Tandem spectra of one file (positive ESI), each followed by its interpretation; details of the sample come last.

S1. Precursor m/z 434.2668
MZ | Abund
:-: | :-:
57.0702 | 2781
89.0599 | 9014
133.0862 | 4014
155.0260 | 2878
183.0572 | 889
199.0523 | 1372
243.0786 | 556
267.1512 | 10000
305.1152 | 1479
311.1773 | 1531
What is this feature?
Ion C22H41ClNO5+, likely [M+NH4]+ of C22H37ClO5; structure open. Likely class: Benzene and substituted derivatives. (p = 0.97). Eluted at 20.0 min.
Ranked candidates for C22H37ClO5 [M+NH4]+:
  CC(C)(C)CC(C)(C)c1ccc(OCCOCCOCCOCCO)c(Cl)c1 (in silico): 0.22
  something else: 0.78
Fragment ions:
  305.1152 = C14H22ClO5+
  199.0523 = C10H12ClO2+
  183.0572 = C10H12ClO+
  155.0260 = C8H8ClO+
  57.0702 = C4H9+

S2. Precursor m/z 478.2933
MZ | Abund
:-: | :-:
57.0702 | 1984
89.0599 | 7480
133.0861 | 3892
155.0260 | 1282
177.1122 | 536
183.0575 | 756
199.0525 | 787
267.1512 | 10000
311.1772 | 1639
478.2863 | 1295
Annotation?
Ion C24H45ClNO6+, likely [M+NH4]+ of C24H41ClO6; structure open. (p = 0.71). Eluted at 20.0 min.
Ranked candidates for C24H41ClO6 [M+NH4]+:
  CC(C)(C)CC(C)(C)c1ccc(OCCOCCOCCOCCOCCO)c(Cl)c1 (in silico): 0.20
  something else: 0.80
Fragment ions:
  199.0525 = C10H12ClO2+
  183.0575 = C10H12ClO+
  155.0260 = C8H8ClO+
  57.0702 = C4H9+

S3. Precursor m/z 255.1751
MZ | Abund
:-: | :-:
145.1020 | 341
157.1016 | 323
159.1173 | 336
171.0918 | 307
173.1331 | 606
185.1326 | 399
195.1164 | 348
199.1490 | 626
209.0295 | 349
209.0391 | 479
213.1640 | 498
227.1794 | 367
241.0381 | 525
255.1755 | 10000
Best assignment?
Tentative composition C18H23O+. A better scan would help confirm this. (p = 0.79). Eluted at 20.0 min.
Fragment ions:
  255.1755 = C18H23O+ (precursor)
  227.1794 = C17H23+
  213.1640 = C16H21+
  199.1490 = C15H19+
  195.1164 = C15H15+
  185.1326 = C14H17+
  173.1331 = C13H17+
  159.1173 = C12H15+
  157.1016 = C12H13+
  145.1020 = C11H13+

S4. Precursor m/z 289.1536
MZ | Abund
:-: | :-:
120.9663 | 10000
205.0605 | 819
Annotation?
Tentative composition C12H27NaO4P+. Some main peaks are unassigned, so the spectrum may be mixed. Eluted at 20.1 min.

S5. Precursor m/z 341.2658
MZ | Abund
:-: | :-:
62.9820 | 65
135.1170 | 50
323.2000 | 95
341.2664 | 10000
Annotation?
Ion formula C18H38NaO4+; adduct and structure open. This ion alone may not settle the call. Eluted at 20.1 min.

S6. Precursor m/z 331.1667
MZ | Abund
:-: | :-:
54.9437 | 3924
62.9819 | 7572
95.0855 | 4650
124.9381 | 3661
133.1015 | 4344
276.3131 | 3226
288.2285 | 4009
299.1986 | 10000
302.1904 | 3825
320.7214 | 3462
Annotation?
Ion formula C21H24NaO2+; adduct and structure open. This ion alone may not settle the call. Eluted at 20.1 min.

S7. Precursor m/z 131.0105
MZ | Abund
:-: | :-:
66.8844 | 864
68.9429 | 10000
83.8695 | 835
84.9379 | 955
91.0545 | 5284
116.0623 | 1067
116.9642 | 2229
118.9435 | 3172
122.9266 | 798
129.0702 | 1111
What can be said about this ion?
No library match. Formula: undetermined. Eluted at 20.1 min.

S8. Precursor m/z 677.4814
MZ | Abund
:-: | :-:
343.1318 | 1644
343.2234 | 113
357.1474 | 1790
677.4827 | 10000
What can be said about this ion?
Ion formula C34H70NaO11+; adduct and structure open. This ion alone may not settle the call. Eluted at 20.2 min.

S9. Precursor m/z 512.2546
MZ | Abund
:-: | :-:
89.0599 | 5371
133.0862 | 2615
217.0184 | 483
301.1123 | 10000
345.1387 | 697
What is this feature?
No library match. Formula: undetermined. Fragments with one fitting formula: 133.0862 C6H13O3+, 89.0599 C4H9O2+. Commonly read as 133.0862 (polyethylene glycol unit), 89.0599 (polyethylene glycol unit), though other structures fit. Eluted at 20.2 min.

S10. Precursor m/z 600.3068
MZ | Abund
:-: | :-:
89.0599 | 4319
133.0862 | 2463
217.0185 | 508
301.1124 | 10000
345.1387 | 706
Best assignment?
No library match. Formula: undetermined. Fragments with one fitting formula: 133.0862 C6H13O3+, 89.0599 C4H9O2+. Commonly read as 133.0862 (polyethylene glycol unit), 89.0599 (polyethylene glycol unit), though other structures fit. Eluted at 20.2 min.

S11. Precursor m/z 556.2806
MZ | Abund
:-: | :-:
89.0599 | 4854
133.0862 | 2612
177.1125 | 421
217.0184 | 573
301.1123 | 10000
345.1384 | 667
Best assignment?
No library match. Formula: undetermined. Fragments with one fitting formula: 133.0862 C6H13O3+, 89.0599 C4H9O2+. Commonly read as 133.0862 (polyethylene glycol unit), 89.0599 (polyethylene glycol unit), though other structures fit. Eluted at 20.2 min.

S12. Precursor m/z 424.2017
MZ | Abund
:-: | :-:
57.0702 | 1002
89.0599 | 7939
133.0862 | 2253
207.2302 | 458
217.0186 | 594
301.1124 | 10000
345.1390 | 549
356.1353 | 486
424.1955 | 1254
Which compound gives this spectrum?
Ion C20H36Cl2NO4+, likely [M+NH4]+ of C20H32Cl2O4; structure open. (p = 0.78). Eluted at 20.3 min.
Ranked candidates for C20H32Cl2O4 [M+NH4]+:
  CC(C)(C)CC(C)(C)c1cc(Cl)c(OCCOCCOCCO)c(Cl)c1 (in silico): 0.15
  CCCCCCCCc1cc(Cl)c(OCCOCCOCCO)c(Cl)c1 (in silico): 0.03
  something else: 0.82
Fragment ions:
  345.1390 = C18H27Cl2O2+
  217.0186 = C10H11Cl2O+
  57.0702 = C4H9+

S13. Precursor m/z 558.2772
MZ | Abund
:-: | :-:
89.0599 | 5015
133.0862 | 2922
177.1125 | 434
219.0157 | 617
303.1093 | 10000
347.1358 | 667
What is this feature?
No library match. Formula: undetermined. Fragments with one fitting formula: 133.0862 C6H13O3+, 89.0599 C4H9O2+. Commonly read as 133.0862 (polyethylene glycol unit), 89.0599 (polyethylene glycol unit), though other structures fit. Eluted at 20.3 min.

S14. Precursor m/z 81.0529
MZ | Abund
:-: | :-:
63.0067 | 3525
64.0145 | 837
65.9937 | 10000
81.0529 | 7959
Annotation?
Tentative composition C5H6N+. The selected precursor is its M+1 isotope peak. Eluted at 20.3 min.

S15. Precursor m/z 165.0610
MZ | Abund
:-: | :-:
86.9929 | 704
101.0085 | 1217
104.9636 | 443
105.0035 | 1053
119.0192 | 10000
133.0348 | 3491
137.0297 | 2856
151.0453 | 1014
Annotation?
Likely magnesium adduct ion: MgC4H13O5+. (p = 0.94). Eluted at 20.3 min.

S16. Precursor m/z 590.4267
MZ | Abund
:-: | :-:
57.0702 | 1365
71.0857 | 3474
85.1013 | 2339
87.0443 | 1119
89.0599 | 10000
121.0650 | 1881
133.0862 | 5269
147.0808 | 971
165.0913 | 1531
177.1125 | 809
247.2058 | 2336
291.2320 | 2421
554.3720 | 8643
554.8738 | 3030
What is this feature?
[M+NH4]+ of C31H56O9; best candidate, uncertain: CCCCCCCCCc1ccc(OCCOCCOCCOCCOCCOCCOCCOCCO)cc1. (p = 0.65). Eluted at 20.3 min.
Ranked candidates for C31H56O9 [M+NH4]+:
  CCCCCCCCCc1ccc(OCCOCCOCCOCCOCCOCCOCCOCCO)cc1: 0.65
  CCC(C)CCC(CC)c1ccc(OCCOCCOCCOCCOCCOCCOCCOCCO)cc1: 0.03
  CCCCCCCCCc1ccccc1OCCOCCOCCOCCOCCOCCOCCOCCO: 0.03
  something else: 0.29
Fragment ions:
  291.2320 = C19H31O2+
  247.2058 = C17H27O+
  165.0913 = C10H13O2+
  147.0808 = C10H11O+
  121.0650 = C8H9O+
  87.0443 = C4H7O2+
  85.1013 = C6H13+
  71.0857 = C5H11+
  57.0702 = C4H9+

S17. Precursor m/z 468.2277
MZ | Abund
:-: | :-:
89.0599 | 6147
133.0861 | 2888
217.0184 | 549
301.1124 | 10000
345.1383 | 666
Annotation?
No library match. Formula: undetermined. Fragments with one fitting formula: 133.0861 C6H13O3+, 89.0599 C4H9O2+. Commonly read as 133.0861 (polyethylene glycol unit), 89.0599 (polyethylene glycol unit), though other structures fit. Eluted at 20.3 min.

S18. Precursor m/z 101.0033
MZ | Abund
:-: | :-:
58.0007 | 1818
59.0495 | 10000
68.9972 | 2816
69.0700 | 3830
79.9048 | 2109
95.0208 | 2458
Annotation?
Ion formula C2H6NaOS+; adduct and structure open. This ion alone may not settle the call. Eluted at 20.3 min.

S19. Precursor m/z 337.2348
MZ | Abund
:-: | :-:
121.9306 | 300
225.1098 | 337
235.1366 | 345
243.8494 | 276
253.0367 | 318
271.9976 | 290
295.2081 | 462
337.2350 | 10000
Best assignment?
Tentative composition C18H34NaO4+. Eluted at 20.4 min.

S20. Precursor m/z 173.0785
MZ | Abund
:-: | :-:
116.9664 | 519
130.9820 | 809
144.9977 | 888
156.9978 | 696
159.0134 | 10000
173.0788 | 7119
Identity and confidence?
Tentative composition C6H14NaO4+. This ion alone may not settle the call. Some main peaks are unassigned, so the spectrum may be mixed. Eluted at 20.4 min.

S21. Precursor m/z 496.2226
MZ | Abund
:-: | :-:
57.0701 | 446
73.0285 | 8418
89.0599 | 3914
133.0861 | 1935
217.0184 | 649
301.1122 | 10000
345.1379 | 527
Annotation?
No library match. Tentative formulas, best first: C21H40NO8P2+ (score 0.44, explains 100%). Fragments with one fitting formula: 133.0861 C6H13O3+, 89.0599 C4H9O2+, 73.0285 C3H5O2+. Commonly read as 133.0861 (polyethylene glycol unit), 89.0599 (polyethylene glycol unit), though other structures fit. Eluted at 20.4 min.

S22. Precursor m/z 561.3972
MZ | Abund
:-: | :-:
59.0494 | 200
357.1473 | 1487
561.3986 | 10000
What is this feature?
Ion formula C28H58NaO9+; adduct and structure open. This ion alone may not settle the call. Eluted at 20.4 min.

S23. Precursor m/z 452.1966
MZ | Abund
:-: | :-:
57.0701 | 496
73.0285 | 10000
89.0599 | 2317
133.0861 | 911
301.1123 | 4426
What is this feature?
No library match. Tentative formulas, best first: C19H36NO7P2+ (score 0.61, explains 100%). The first would be C19H35NO7P2 as [M+H]+. Under C19H36NO7P2+: fragment formulas: 301.1123 C14H23O3P2+, 133.0861 C6H13O3+, 89.0599 C4H9O2+, 73.0285 C3H5O2+, 57.0701 C4H9+. Eluted at 20.5 min.

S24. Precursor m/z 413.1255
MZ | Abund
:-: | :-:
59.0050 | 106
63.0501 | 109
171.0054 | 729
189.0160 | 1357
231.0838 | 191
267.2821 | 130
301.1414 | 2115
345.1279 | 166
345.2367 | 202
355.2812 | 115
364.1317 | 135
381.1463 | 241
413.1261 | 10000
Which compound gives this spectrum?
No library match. Tentative formulas, best first: C18H22N4NaO4S+ (score 0.09, explains 62%). Eluted at 20.5 min.

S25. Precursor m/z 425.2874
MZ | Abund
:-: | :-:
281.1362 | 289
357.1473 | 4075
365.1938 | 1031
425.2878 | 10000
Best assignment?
Ion formula C22H42NaO6+; adduct and structure open. This ion alone may not settle the call. Eluted at 20.5 min.

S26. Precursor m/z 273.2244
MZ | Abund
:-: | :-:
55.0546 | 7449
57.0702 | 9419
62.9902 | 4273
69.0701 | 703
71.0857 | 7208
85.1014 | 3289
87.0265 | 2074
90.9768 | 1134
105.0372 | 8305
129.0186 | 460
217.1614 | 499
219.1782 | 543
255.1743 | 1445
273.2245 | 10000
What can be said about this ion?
Ion C16H33OS+, likely [M+H]+ of C16H32OS; structure open. (p = 0.79). Eluted at 20.5 min.
Fragment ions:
  273.2245 = C16H33OS+ (precursor)
  219.1782 = C12H27OS+
  105.0372 = C4H9OS+
  87.0265 = C4H7S+
  85.1014 = C6H13+
  71.0857 = C5H11+
  69.0701 = C5H9+
  62.9902 = CH3OS+
  57.0702 = C4H9+
  55.0546 = C4H7+

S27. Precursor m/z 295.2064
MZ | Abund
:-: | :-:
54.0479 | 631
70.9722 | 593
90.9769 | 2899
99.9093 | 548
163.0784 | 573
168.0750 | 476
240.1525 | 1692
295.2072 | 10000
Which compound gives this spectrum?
Tentative composition C16H32NaOS+. This ion alone may not settle the call. Eluted at 20.5 min.

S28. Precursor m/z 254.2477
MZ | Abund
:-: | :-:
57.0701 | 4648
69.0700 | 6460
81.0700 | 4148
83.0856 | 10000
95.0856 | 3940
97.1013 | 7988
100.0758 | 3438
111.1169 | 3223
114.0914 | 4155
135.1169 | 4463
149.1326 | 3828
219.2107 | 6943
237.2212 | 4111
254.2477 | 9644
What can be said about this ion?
Ion C16H32NO+, likely [M+H]+ of C16H31NO; structure open. Likely class: Fatty Acyls. (p = 0.75). Eluted at 20.6 min.
Fragment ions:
  254.2477 = C16H32NO+ (precursor)
  237.2212 = C16H29O+
  219.2107 = C16H27+
  135.1169 = C10H15+
  114.0914 = C6H12NO+
  111.1169 = C8H15+
  100.0758 = C5H10NO+
  97.1013 = C7H13+
  95.0856 = C7H11+
  83.0856 = C6H11+
  81.0700 = C6H9+
  69.0700 = C5H9+
  57.0701 = C4H9+

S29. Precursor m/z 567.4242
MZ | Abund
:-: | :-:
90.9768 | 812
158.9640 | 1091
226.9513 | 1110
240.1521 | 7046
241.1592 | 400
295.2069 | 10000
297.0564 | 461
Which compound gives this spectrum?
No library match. Tentative formulas, best first: C33H59O7+ (score 0.17, explains 46%). Eluted at 20.6 min.

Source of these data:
Acquired on: Q Exactive HF
Study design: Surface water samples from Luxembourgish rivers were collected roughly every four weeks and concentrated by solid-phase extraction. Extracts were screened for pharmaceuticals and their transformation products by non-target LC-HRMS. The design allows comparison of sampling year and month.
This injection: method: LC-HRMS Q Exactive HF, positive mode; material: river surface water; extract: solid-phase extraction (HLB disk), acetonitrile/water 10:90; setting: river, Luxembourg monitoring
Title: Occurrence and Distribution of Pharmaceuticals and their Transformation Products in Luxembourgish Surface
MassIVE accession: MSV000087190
